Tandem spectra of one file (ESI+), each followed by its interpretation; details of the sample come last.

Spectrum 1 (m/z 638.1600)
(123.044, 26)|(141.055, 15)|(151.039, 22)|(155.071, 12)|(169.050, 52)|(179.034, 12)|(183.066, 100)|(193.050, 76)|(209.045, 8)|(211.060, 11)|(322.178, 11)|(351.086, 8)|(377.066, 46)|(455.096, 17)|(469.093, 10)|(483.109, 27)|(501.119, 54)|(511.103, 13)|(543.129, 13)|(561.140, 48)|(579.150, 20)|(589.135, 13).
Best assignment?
By mass alone: 123.044 C7H7O2+. Retention time: 40.9 min.

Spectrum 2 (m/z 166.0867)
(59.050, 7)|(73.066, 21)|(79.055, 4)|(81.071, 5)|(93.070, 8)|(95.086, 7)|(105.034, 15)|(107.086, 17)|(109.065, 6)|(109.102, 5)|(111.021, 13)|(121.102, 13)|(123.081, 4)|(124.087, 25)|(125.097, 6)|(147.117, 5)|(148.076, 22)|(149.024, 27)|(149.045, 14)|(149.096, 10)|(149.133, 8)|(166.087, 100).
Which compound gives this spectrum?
By mass alone: 124.087 C6H10N3+, 123.081 C8H11O+, 109.065 C7H9O+, 107.086 C8H11+, 95.086 C7H11+, 93.070 C7H9+, 81.071 C6H9+, 79.055 C6H7+, 73.066 C4H9O+, 59.050 C3H7O+. Retention time: 40.9 min.

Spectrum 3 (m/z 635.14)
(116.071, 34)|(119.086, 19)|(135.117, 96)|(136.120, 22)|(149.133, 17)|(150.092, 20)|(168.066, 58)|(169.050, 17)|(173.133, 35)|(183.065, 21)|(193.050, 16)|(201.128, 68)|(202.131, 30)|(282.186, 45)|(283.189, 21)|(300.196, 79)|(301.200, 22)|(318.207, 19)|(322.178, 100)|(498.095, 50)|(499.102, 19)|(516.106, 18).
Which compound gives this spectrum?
By mass alone: 149.133 C11H17+, 119.086 C9H11+, 116.071 C5H10NO2+. Retention time: 40.9 min.

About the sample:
Species: Aspergillus aculeatus
MS platform: Q Exactive
Title: FAC-MS A terreus
